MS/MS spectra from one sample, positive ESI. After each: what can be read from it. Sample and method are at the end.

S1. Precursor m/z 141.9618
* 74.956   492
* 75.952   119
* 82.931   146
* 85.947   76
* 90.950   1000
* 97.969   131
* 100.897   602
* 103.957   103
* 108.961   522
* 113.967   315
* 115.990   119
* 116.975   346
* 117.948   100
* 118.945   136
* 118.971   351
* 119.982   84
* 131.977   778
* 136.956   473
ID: Likely inorganic or metal-containing ion. Retention time: 8.9 min.

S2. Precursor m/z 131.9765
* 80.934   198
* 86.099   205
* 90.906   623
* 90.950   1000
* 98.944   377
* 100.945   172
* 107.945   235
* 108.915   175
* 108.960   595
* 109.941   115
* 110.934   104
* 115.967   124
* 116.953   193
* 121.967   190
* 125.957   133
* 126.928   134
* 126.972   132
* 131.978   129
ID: Likely inorganic or metal-containing ion. Retention time: 9.0 min.

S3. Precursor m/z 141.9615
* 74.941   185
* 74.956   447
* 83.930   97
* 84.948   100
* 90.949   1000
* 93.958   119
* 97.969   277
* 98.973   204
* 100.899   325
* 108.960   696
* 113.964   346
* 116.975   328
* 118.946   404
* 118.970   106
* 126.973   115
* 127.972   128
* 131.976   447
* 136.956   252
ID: Likely inorganic or metal-containing ion. Retention time: 9.0 min.

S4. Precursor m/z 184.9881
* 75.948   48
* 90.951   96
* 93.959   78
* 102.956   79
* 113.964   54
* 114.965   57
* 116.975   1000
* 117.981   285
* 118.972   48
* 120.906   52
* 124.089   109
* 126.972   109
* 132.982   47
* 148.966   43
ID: Likely inorganic or metal-containing ion. This scan alone may not settle the call. Retention time: 9.0 min.

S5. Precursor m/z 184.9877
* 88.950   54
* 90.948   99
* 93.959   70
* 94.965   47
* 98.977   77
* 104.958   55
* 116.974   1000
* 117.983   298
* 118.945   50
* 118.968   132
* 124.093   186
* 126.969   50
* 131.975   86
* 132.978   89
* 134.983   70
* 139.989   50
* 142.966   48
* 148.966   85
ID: Likely inorganic or metal-containing ion. This scan alone may not settle the call. Retention time: 9.0 min.

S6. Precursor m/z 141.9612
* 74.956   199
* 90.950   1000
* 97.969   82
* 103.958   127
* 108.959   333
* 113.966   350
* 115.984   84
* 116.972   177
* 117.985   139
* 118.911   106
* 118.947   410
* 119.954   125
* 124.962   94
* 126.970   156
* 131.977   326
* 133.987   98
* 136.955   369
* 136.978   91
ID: Likely inorganic or metal-containing ion. Retention time: 9.0 min.

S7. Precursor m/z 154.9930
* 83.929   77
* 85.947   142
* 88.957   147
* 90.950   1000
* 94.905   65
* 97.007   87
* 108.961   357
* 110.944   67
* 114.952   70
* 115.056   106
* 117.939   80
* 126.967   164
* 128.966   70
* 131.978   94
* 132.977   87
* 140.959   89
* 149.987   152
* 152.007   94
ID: Likely inorganic or metal-containing ion. This scan alone may not settle the call. Retention time: 9.0 min.

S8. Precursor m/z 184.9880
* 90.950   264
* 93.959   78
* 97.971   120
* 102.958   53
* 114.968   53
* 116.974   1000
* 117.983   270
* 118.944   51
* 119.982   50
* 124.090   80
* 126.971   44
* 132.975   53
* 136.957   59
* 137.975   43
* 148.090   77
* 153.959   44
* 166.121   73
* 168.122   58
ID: Likely inorganic or metal-containing ion. This scan alone may not settle the call. Retention time: 9.0 min.

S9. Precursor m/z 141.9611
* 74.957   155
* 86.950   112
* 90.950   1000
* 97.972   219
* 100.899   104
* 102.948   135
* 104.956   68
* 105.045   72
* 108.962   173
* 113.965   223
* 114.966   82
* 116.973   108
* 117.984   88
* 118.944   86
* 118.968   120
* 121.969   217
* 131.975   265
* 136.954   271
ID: Likely inorganic or metal-containing ion. Retention time: 9.0 min.

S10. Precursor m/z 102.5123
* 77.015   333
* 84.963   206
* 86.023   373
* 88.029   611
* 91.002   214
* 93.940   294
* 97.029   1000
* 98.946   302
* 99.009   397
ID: Unknown. Retention time: 9.1 min.

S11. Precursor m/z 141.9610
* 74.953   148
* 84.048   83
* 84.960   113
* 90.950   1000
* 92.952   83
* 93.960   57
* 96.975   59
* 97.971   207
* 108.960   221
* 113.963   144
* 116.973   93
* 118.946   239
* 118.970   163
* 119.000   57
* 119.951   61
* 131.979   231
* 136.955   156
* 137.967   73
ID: Likely inorganic or metal-containing ion. Retention time: 9.1 min.

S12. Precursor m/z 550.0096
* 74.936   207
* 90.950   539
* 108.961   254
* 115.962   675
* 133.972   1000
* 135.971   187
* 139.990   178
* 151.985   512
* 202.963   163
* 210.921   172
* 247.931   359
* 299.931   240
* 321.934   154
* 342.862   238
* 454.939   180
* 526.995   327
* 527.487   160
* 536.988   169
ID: No annotation. Retention time: 9.1 min.

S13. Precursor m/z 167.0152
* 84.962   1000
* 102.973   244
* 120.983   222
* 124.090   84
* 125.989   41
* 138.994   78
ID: Likely inorganic or metal-containing ion. Retention time: 9.1 min.

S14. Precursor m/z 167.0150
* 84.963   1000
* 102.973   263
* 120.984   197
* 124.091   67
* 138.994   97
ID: Likely inorganic or metal-containing ion. Retention time: 9.1 min.

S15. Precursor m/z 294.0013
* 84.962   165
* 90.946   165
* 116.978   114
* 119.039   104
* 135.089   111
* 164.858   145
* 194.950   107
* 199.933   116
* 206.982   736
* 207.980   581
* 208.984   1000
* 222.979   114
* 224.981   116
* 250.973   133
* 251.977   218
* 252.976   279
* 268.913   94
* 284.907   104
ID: Candidate ion formulas, none certain: C11H8N3O3S2+ (score 0.42, explains 57%). Retention time: 9.2 min.

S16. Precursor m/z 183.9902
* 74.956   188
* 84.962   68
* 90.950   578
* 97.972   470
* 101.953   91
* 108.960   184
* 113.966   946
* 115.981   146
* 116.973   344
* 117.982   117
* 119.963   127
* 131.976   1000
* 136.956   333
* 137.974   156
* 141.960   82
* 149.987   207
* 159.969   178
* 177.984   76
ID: Likely inorganic or metal-containing ion. Retention time: 9.2 min.

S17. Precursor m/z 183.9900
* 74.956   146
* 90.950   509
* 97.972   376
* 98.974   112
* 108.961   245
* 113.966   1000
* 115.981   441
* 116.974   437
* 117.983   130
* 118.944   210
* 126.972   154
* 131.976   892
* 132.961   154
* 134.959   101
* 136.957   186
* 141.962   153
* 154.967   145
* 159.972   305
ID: Likely inorganic or metal-containing ion. Retention time: 9.2 min.

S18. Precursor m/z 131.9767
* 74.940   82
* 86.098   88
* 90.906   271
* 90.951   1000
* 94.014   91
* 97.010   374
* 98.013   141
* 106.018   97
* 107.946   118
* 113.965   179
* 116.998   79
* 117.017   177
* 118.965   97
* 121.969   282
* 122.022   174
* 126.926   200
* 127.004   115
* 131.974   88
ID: Likely inorganic or metal-containing ion. This scan alone may not settle the call. Retention time: 9.2 min.

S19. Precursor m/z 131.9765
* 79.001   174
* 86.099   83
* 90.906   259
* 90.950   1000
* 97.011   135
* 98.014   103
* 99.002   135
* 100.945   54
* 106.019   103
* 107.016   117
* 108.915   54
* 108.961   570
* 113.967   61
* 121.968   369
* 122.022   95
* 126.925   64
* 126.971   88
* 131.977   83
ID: Likely inorganic or metal-containing ion. Retention time: 9.3 min.

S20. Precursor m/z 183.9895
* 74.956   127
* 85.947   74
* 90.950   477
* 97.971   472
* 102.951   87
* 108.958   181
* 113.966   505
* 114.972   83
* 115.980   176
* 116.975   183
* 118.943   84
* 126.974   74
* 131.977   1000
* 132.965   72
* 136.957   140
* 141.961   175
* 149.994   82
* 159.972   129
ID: Likely inorganic or metal-containing ion. Retention time: 9.3 min.

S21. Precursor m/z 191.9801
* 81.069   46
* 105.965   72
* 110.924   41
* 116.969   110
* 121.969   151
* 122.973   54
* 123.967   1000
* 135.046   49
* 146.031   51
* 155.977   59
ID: Candidate ion formulas, none certain: C5H6NO3S2+ (score 0.24, explains 41%). Retention time: 9.3 min.

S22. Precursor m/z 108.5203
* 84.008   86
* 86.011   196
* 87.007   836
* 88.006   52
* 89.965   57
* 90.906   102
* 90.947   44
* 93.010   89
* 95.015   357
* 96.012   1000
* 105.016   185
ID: Unknown. Retention time: 9.3 min.

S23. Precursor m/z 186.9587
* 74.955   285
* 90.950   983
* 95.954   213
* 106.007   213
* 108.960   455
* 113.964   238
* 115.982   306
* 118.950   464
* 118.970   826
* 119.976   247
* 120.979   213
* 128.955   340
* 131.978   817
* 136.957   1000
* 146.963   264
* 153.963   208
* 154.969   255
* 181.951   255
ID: Likely inorganic or metal-containing ion. This scan alone may not settle the call. Retention time: 9.3 min.

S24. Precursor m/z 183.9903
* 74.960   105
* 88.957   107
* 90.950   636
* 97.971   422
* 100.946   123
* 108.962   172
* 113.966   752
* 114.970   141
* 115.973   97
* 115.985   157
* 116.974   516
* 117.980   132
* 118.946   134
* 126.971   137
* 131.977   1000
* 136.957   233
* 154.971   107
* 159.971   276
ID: Likely inorganic or metal-containing ion. Retention time: 9.4 min.

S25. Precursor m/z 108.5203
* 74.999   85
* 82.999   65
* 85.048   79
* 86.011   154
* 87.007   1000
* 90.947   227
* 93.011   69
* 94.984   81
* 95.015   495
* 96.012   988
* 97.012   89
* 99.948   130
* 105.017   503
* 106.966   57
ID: Not annotated. Retention time: 9.4 min.

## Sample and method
Organisms in the study include: Mus musculus, Leishmania major
Acquired on: maXis
Preparation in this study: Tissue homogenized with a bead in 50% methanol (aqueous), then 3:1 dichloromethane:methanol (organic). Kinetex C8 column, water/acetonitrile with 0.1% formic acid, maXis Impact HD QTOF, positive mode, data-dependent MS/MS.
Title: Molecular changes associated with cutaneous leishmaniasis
